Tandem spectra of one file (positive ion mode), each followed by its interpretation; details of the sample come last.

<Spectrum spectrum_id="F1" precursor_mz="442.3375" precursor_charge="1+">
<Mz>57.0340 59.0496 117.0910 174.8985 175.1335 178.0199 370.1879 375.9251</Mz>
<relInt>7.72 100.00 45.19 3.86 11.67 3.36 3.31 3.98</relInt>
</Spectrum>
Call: [M+NH4]+ of C21H44O8, probably PPG (7), CC(O)COC(C)COC(C)COC(C)COC(C)COC(C)COC(C)CO. Class: Organooxygen compounds. Estimated probability 0.85. Eluted at 4.2 min.
Possible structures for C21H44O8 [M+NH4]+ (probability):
PPG (7), CC(O)COC(C)COC(C)COC(C)COC(C)COC(C)COC(C)CO (85%)
CC(O)COCC(C)OCC(C)OCC(C)OCC(C)OCC(C)OCC(C)O (3%)
something else (12%)
Peak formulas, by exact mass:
175.1335 = C9H19O3+
117.0910 = C6H13O2+
59.0496 = C3H7O+
57.0340 = C3H5O+

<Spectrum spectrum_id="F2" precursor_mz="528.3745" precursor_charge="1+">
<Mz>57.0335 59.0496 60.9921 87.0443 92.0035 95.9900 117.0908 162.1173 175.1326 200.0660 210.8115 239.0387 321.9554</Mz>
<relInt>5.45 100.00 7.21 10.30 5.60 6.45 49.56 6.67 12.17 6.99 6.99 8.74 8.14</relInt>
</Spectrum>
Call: Likely formula C25H50O10 ([M+NH4]+, ion C25H54NO10+). Estimated probability 0.79. Eluted at 5.3 min.
Peak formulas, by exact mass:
175.1326 = C9H19O3+
117.0908 = C6H13O2+
87.0443 = C4H7O2+
60.9921 = CHO3+
59.0496 = C3H7O+
57.0335 = C3H5O+

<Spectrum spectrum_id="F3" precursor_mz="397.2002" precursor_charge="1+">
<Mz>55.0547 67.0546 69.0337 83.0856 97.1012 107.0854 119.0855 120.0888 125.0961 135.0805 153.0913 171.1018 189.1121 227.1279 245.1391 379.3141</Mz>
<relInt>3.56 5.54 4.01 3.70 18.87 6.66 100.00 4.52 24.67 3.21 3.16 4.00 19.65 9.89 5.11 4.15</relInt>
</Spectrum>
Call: Formula candidates: C24H29O5+ (score 0.84, explains 92%). Under C24H29O5+: peaks explained: 245.1391 C12H21O5+, 227.1279 C12H19O4+, 189.1121 C9H17O4+, 125.0961 C8H13O+, 119.0855 C9H11+, 107.0854 C8H11+, 97.1012 C7H13+, 69.0337 C4H5O+, 67.0546 C5H7+. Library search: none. Eluted at 5.6 min.

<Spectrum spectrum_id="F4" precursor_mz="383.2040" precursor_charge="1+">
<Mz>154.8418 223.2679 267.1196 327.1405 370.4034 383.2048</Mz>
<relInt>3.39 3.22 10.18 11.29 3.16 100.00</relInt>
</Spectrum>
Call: Tentatively Tributyl citrate, CCCCOC(=O)CC(O)(CC(=O)OCCCC)C(=O)OCCCC (C18H32O7, [M+Na]+). Estimated probability 0.68. Eluted at 6.8 min.
Possible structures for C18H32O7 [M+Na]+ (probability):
Tributyl citrate, CCCCOC(=O)CC(O)(CC(=O)OCCCC)C(=O)OCCCC (68%)
tris(2-methylpropyl) 2-hydroxypropane-1,2,3-tricarboxylate, CC(C)COC(=O)CC(O)(CC(=O)OCC(C)C)C(=O)OCC(C)C (8%)
tributan-2-yl 2-hydroxypropane-1,2,3-tricarboxylate, CCC(C)OC(=O)CC(O)(CC(=O)OC(C)CC)C(=O)OC(C)CC (5%)
something else (19%)
Peak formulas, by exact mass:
383.2048 = precursor
327.1405 = C14H24NaO7+
267.1196 = C12H20NaO5+

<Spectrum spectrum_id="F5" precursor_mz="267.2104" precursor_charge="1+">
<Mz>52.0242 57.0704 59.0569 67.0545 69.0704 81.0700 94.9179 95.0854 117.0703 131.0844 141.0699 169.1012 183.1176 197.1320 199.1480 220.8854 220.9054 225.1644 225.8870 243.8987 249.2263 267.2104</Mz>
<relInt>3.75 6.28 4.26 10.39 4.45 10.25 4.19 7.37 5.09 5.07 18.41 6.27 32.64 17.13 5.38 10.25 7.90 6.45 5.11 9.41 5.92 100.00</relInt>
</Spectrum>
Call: Tentative composition C20H27+. Estimated probability 0.85. Eluted at 6.6 min.
Peak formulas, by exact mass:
267.2104 = precursor
225.1644 = C17H21+
199.1480 = C15H19+
197.1320 = C15H17+
183.1176 = C14H15+
169.1012 = C13H13+
141.0699 = C11H9+
117.0703 = C9H9+
95.0854 = C7H11+
81.0700 = C6H9+
69.0704 = C5H9+
67.0545 = C5H7+
57.0704 = C4H9+

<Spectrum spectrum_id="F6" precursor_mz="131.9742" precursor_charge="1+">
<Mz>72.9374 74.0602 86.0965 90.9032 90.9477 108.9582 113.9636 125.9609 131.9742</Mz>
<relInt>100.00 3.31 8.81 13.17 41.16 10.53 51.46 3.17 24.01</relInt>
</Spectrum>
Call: Reads as inorganic or metal-containing ion. Estimated probability 0.80. Eluted at 2.3 min.

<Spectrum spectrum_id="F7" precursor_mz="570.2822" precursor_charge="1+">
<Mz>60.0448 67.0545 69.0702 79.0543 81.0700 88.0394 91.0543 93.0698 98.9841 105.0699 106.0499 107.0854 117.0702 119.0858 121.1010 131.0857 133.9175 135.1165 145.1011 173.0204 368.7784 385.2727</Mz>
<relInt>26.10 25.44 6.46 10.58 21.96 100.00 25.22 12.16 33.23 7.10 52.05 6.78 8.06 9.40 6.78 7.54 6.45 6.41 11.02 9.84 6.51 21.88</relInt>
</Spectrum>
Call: A weak lead: LPS 22:6, C28H44NO9P, [M+H]+. Estimated probability 0.57. Eluted at 6.0 min.
Peak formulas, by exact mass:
173.0204 = C3H10O6P+
145.1011 = C11H13+
135.1165 = C10H15+
131.0857 = C10H11+
121.1010 = C9H13+
119.0858 = C9H11+
117.0702 = C9H9+
107.0854 = C8H11+
106.0499 = C3H8NO3+
105.0699 = C8H9+
98.9841 = H4O4P+
93.0698 = C7H9+
91.0543 = C7H7+
88.0394 = C3H6NO2+
81.0700 = C6H9+
79.0543 = C6H7+
69.0702 = C5H9+
67.0545 = C5H7+
60.0448 = C2H6NO+

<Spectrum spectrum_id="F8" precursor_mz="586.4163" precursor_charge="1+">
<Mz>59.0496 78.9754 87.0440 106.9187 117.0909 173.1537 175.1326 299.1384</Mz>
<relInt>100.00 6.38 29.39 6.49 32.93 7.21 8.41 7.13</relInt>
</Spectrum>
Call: Likely formula C28H56O11 ([M+NH4]+, ion C28H60NO11+). Class: Organooxygen compounds. Estimated probability 0.81. Eluted at 5.6 min.
Peak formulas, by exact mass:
175.1326 = C9H19O3+
173.1537 = C10H21O2+
117.0909 = C6H13O2+
87.0440 = C4H7O2+
59.0496 = C3H7O+

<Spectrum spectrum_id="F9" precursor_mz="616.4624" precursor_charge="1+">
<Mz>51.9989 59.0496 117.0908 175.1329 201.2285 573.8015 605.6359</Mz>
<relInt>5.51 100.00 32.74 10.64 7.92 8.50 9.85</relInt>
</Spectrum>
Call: [M+NH4]+ of C30H62O11, probably PPG (10), CC(O)COC(C)COC(C)COC(C)COC(C)COC(C)COC(C)COC(C)COC(C)COC(C)CO. Class: Organooxygen compounds. Estimated probability 0.79. Eluted at 5.2 min.
Possible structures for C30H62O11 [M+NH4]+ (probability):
PPG (10), CC(O)COC(C)COC(C)COC(C)COC(C)COC(C)COC(C)COC(C)COC(C)COC(C)CO (79%)
CC(O)COC(C)COC(C)COC(C)COC(C)COCC(C)OCC(C)OCC(C)OCC(C)OCC(C)O (6%)
something else (15%)
Peak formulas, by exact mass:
175.1329 = C9H19O3+
117.0908 = C6H13O2+
59.0496 = C3H7O+

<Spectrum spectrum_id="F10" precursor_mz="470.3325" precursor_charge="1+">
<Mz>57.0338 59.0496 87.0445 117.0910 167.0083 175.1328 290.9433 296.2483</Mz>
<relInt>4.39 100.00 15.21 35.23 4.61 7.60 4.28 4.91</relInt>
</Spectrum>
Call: Tentative composition C22H48NO9+. Estimated probability 0.72. Eluted at 4.9 min.
Peak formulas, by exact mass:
175.1328 = C9H19O3+
117.0910 = C6H13O2+
87.0445 = C4H7O2+
59.0496 = C3H7O+
57.0338 = C3H5O+

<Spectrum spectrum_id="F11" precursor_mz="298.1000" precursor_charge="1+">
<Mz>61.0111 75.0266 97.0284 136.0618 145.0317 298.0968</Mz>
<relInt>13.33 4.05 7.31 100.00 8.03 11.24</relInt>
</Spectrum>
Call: Small ions: 97.0284 C5H5O2+. No formula scored well. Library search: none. Eluted at 1.0 min.

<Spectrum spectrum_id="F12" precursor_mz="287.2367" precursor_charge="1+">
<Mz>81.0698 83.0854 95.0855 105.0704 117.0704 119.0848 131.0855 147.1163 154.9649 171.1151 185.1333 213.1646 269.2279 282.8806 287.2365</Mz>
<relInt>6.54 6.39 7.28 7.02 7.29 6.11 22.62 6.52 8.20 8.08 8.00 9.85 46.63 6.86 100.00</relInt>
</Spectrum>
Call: Composition C20H31O+; not identified further. Estimated probability 1.00. Eluted at 7.9 min.
Peak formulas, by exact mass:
287.2365 = precursor
213.1646 = C16H21+
185.1333 = C14H17+
147.1163 = C11H15+
131.0855 = C10H11+
119.0848 = C9H11+
117.0704 = C9H9+
105.0704 = C8H9+
95.0855 = C7H11+
83.0854 = C6H11+
81.0698 = C6H9+

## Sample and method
Source: Rattus norvegicus
Instrument: Q Exactive
Preparation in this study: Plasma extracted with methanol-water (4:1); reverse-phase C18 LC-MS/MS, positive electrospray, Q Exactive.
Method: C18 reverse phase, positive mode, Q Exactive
Treatment: control diet
Strain: Sprague-Dawley
Light cycle: normal light-dark
Time: day 60
Extract: methanol-water (4:1)
Material: blood plasma
Latitude and longitude as deposited: 40.10 N, 102.50 W
Project: ONR Primary - Rat - plasma
Keywords: GNPS, ONR, sleep, metabolomics
MassIVE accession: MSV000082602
